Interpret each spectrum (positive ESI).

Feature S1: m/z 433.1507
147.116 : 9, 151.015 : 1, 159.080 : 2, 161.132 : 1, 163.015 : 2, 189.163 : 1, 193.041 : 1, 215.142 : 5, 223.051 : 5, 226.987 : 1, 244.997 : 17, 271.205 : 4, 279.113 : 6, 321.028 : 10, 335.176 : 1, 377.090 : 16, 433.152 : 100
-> Mass differences fit C4H8 to 377.090. Fragments with one fitting formula: 161.132 C12H17+, 147.116 C11H15+. Candidate ion formulas, none certain: C24H27NaO4P+ 0.16. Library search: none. Retention 1238 s.

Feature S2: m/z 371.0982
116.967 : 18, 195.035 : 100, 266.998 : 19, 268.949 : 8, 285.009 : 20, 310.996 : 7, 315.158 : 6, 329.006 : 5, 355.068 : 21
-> Reads as siloxane background ion. Retention 1242 s.

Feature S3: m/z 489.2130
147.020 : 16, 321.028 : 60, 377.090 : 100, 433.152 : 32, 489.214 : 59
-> Mass differences fit C4H8 to 433.152. Candidate ion formulas, none certain: C23H39O7P2+ 0.44; C28H35NaO4P+ 0.12. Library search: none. Retention 1245 s.

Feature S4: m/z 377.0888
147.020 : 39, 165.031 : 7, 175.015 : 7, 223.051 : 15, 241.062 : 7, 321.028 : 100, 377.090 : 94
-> Reads as metal adduct ion. Retention 1247 s.

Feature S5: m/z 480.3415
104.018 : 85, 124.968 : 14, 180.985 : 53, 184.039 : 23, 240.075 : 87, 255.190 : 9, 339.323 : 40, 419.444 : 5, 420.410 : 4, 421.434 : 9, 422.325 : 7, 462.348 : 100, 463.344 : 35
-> Best ion formula, uncertain: C24H51NO6P+. Retention 1253 s.

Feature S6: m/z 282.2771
95.085 : 3 C7H11+, 97.101 : 5 C7H13+, 100.075 : 2 C5H10NO+, 109.101 : 3 C8H13+, 111.116 : 4 C8H15+, 114.091 : 4 C6H12NO+, 121.101 : 3 C9H13+, 125.096 : 2 C8H13O+, 128.107 : 4 C7H14NO+, 135.116 : 5 C10H15+, 142.122 : 3 C8H16NO+, 149.132 : 4 C11H17+, 156.138 : 2 C9H18NO+, 163.148 : 3, 170.153 : 3 C10H20NO+, 247.241 : 20 C18H31+ (loss of H2O + NH3), 265.252 : 20 C18H33O+ (loss of NH3), 282.278 : 100 C18H36NO+ precursor
-> A weak lead: FA 18:1 amide, C18H35NO, [M+H]+. Retention 1254 s.

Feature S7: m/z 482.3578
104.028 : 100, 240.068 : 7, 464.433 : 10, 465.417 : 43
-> Ion formula C24H53NO6P+; adduct and structure open. This scan alone may not settle the call. Retention 1257 s.

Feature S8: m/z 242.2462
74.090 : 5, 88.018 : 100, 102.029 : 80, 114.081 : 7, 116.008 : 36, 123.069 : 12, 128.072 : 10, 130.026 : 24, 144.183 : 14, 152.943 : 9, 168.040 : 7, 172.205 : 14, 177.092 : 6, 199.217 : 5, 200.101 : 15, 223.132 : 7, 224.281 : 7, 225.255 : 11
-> Best ion formula, uncertain: C15H32NO+. Some main peaks are unassigned, so the spectrum may be mixed. Retention 1261 s.

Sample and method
Species: Homo sapiens
Mass spectrometer: LTQ Orbitrap Velos
Study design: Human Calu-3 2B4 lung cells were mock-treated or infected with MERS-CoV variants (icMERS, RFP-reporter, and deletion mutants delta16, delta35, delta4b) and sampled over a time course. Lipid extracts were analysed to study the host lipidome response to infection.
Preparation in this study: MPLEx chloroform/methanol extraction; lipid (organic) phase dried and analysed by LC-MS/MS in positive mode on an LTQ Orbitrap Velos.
Sample: method: lipidomics, positive mode; treatment: MERS-CoV delta4b mutant infection; material: Calu-3 2B4 cells; time: 7 hours
Project: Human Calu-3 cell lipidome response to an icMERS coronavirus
